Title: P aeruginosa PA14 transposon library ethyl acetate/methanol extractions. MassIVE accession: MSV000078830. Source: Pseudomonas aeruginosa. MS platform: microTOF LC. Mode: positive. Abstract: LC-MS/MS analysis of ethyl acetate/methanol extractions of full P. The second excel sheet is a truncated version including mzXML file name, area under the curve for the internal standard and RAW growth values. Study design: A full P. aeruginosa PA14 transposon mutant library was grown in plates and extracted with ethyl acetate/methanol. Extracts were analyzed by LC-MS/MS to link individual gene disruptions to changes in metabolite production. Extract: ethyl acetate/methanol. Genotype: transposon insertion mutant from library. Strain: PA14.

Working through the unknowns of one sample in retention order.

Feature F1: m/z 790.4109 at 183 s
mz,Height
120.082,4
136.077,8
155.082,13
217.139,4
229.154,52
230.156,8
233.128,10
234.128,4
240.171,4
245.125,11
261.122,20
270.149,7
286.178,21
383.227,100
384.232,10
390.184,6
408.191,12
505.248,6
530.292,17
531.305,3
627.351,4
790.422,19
[M+H]+ of C41H55N7O9; a weak lead is CCC(C)C(NC(=O)C1CCCN1C(=O)CNC(=O)C1CCCN1C(=O)C(Cc1ccccc1)NC(=O)C1CCCN1C(=O)C(N)Cc1ccc(O)cc1)C(=O)O or something close to it.
Assigned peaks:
  m/z 120.082 C8H10N+
  m/z 136.077 C8H10NO+
  m/z 155.082 C7H11N2O2+
  m/z 217.139 C7H17N6O2+
  m/z 229.154 C11H21N2O3+
  m/z 233.128 C13H17N2O2+
  m/z 245.125 C9H17N4O4+
  m/z 790.422 C41H56N7O9+ (precursor)
Ranked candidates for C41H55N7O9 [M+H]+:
  CCC(C)C(NC(=O)C1CCCN1C(=O)CNC(=O)C1CCCN1C(=O)C(Cc1ccccc1)NC(=O)C1CCCN1C(=O)C(N)Cc1ccc(O)cc1)C(=O)O (0.67)
  CC(C)CC(NC(=O)C1CCCN1C(=O)CNC(=O)C1CCCN1C(=O)C(Cc1ccccc1)NC(=O)C1CCCN1C(=O)C(N)Cc1ccc(O)cc1)C(=O)O (in silico) (0.03)
  something else (0.30)

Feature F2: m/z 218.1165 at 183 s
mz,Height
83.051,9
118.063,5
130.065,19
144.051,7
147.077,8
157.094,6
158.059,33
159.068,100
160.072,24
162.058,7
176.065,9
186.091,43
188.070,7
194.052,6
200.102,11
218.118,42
Ion C13H16NO2+, likely [M+H]+ of C13H15NO2; structure open.
Assigned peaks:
  m/z 83.051 C5H7O+
  m/z 130.065 C9H8N+
  m/z 158.059 C10H8NO+
  m/z 186.091 C12H12NO+
  m/z 188.070 C11H10NO2+
  m/z 218.118 C13H16NO2+ (precursor)

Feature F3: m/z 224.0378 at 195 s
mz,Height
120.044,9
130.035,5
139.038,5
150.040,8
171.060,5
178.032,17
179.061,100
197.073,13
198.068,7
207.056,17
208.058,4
Tentative composition C10H10NO3S+. This scan alone may not settle the call. Much of the strong signal is not assigned to this ion.

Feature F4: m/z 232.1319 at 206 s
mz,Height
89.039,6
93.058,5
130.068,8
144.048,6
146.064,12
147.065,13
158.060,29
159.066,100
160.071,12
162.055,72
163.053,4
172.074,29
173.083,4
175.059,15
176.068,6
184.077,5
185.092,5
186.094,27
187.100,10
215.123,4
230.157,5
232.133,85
[M+H]+ of C14H17NO2; best candidate, uncertain: 1-hydroxy-2-pentylquinolin-4-one, CCCCCc1cc(=O)c2ccccc2n1O.
Assigned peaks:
  m/z 89.039 C7H5+
  m/z 158.060 C10H8NO+
  m/z 162.055 C9H8NO2+
  m/z 172.074 C11H10NO+
  m/z 184.077 C12H10NO+
  m/z 232.133 C14H18NO2+ (precursor)
Ranked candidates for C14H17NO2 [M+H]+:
  1-hydroxy-2-pentylquinolin-4-one, CCCCCc1cc(=O)c2ccccc2n1O (0.56)
  something else (0.44)

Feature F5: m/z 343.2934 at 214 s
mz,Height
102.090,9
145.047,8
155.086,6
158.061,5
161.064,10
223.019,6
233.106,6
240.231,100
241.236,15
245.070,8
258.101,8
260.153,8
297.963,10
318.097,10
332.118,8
Tentative composition C19H39N2O3+.
Assigned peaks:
  m/z 102.090 C5H12NO+
  m/z 155.086 C12H11+
  m/z 240.231 C15H30NO+

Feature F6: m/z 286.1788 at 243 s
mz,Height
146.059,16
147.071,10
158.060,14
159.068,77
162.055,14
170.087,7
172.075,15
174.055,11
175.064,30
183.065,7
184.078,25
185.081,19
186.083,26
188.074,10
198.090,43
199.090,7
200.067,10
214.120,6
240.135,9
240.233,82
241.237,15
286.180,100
Ion C18H24NO2+, likely [M+H]+ of C18H23NO2; structure open.
Assigned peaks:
  m/z 146.059 C9H8NO+
  m/z 158.060 C10H8NO+
  m/z 162.055 C9H8NO2+
  m/z 172.075 C11H10NO+
  m/z 174.055 C10H8NO2+
  m/z 184.078 C12H10NO+
  m/z 198.090 C13H12NO+
  m/z 286.180 C18H24NO2+ (precursor)
Ranked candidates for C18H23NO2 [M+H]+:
  CCCCCC=CCc1c(C)c(O)c2ccccc2[n+]1[O-] (0.34)
  1-hydroxy-2-(non-1-en-1-yl)quinolin-4-one, CCCCCCCC=Cc1cc(=O)c2ccccc2n1O (0.05)
  something else (0.61)

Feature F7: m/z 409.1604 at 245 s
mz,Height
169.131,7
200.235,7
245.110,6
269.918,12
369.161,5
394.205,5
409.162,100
Tentative composition C22H26NaO6+. This scan alone may not settle the call.

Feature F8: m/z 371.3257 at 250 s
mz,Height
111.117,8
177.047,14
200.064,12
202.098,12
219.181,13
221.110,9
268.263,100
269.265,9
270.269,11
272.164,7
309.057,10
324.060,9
Tentative composition C21H43N2O3+. This scan alone may not settle the call.
Assigned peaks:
  m/z 111.117 C8H15+
  m/z 268.263 C17H34NO+

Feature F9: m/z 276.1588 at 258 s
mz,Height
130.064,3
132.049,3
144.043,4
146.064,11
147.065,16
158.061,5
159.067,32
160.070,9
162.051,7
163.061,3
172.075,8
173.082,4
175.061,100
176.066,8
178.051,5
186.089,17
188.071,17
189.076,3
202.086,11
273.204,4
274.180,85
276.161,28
Ion C16H22NO3+, likely [M+H]+ of C16H21NO3; structure open.
Assigned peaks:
  m/z 158.061 C10H8NO+
  m/z 172.075 C11H10NO+
  m/z 178.051 C9H8NO3+
  m/z 188.071 C11H10NO2+
  m/z 202.086 C12H12NO2+
  m/z 276.161 C16H22NO3+ (precursor)
Ranked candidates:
  2-heptyl-1,3-dihydroxyquinolin-4-one, CCCCCCCc1c(O)c(=O)c2ccccc2n1O as [M+H]+ (0.14)
  1-hydroxy-2-(7-hydroxyheptyl)quinolin-1-ium-4-ol, OCCCCCCCc1cc(O)c2ccccc2[n+]1O as [M+H]+ (0.11)
  3-hydroxy-2-(7-hydroxyheptyl)-1H-quinolin-4-one, OCCCCCCCc1nc2ccccc2c(O)c1O as [M+H]+ (in silico) (0.11)
  something else (0.64)

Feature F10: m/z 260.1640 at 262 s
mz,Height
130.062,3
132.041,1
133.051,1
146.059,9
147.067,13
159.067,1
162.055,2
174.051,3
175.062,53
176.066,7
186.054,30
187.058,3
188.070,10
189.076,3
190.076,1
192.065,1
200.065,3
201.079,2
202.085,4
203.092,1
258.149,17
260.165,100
Ion C16H22NO2+, likely [M+H]+ of C16H21NO2; structure open.
Assigned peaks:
  m/z 146.059 C9H8NO+
  m/z 188.070 C11H10NO2+
  m/z 202.085 C12H12NO2+
  m/z 260.165 C16H22NO2+ (precursor)
Ranked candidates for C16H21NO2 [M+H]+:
  2-heptyl-3-hydroxy-4(1H)-Quinolone, CCCCCCCc1nc2ccccc2c(O)c1O (0.38)
  something else (0.62)

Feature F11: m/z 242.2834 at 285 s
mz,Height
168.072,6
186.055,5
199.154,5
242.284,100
Tentative composition C16H36N+.

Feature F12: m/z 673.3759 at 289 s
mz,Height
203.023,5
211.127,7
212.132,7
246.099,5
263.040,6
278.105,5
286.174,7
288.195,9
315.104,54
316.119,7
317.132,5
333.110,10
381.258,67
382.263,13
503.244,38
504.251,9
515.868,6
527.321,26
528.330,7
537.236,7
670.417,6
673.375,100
[M+Na]+ of C32H58O13; a weak lead is Rha-Rha-C10-C10, CCCCCCCC(CC(=O)O)OC(=O)CC(CCCCCCC)OC1OC(C)C(O)C(O)C1OC1OC(C)C(O)C(O)C1O or something close to it.
Assigned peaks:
  m/z 381.258 C20H38NaO5+
  m/z 673.375 C32H58NaO13+ (precursor)
Ranked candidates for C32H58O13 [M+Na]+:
  Rha-Rha-C10-C10, CCCCCCCC(CC(=O)O)OC(=O)CC(CCCCCCC)OC1OC(C)C(O)C(O)C1OC1OC(C)C(O)C(O)C1O (0.62)
  CCCCCCCC(CC(=O)O)OC(=O)CC(CCCCCCC)OC1OC(C)C(O)C(OC2OC(C)C(O)C(O)C2O)C1O (0.06)
  CCCCCCCC(CC(=O)O)OC(=O)CC(CCCCCCC)OC1(OC2OC(C)C(O)C(O)C2O)COC(C)C(O)C1O (0.05)
  CCCCCC(C)C(CC(=O)O)OC(=O)CC(OC1OC(C)C(O)C(O)C1OC1OC(C)C(O)C(O)C1O)C(C)CCCCC (0.04)
  something else (0.23)

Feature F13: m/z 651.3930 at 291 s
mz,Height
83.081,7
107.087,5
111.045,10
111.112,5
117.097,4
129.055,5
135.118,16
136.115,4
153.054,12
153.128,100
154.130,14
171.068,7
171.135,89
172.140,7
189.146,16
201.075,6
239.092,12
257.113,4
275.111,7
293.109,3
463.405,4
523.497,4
[M+H]+ of C32H58O13; a weak lead is Rha-Rha-C10-C10, CCCCCCCC(CC(=O)O)OC(=O)CC(CCCCCCC)OC1OC(C)C(O)C(O)C1OC1OC(C)C(O)C(O)C1O or something close to it. Class: Fatty Acyls.
Assigned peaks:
  m/z 111.045 C6H7O2+
  m/z 129.055 C6H9O3+
  m/z 135.118 C10H15+
  m/z 153.054 C8H9O3+
  m/z 153.128 C10H17O+
  m/z 201.075 C9H13O5+
  m/z 239.092 C12H15O5+
  m/z 275.111 C12H19O7+
Ranked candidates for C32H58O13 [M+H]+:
  Rha-Rha-C10-C10, CCCCCCCC(CC(=O)O)OC(=O)CC(CCCCCCC)OC1OC(C)C(O)C(O)C1OC1OC(C)C(O)C(O)C1O (0.60)
  CCCCCCCC(CC(=O)O)OC(=O)CC(CCCCCCC)OC1OC(C)C(O)C(OC2OC(C)C(O)C(O)C2O)C1O (0.12)
  something else (0.28)

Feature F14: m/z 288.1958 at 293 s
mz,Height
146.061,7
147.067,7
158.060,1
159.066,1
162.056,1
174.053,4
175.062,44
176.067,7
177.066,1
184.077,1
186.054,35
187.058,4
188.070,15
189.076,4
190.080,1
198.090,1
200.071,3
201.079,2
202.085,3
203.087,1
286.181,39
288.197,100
Composition C18H26NO2+; not identified further.

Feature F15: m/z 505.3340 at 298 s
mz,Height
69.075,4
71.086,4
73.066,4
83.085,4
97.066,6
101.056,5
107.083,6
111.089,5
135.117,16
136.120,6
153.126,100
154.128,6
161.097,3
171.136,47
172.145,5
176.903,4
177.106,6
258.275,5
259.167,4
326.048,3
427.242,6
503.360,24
[M+H]+ of C26H48O9; probably Rha-C10-C10, CCCCCCCC(CC(=O)O)OC(=O)CC(CCCCCCC)OC1OC(C)C(O)C(O)C1O or a near isomer. Class: Fatty Acyls.
Assigned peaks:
  m/z 73.066 C4H9O+
  m/z 97.066 C6H9O+
  m/z 135.117 C10H15+
  m/z 153.126 C10H17O+
  m/z 171.136 C10H19O2+
Ranked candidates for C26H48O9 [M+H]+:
  Rha-C10-C10, CCCCCCCC(CC(=O)O)OC(=O)CC(CCCCCCC)OC1OC(C)C(O)C(O)C1O (0.75)
  something else (0.25)
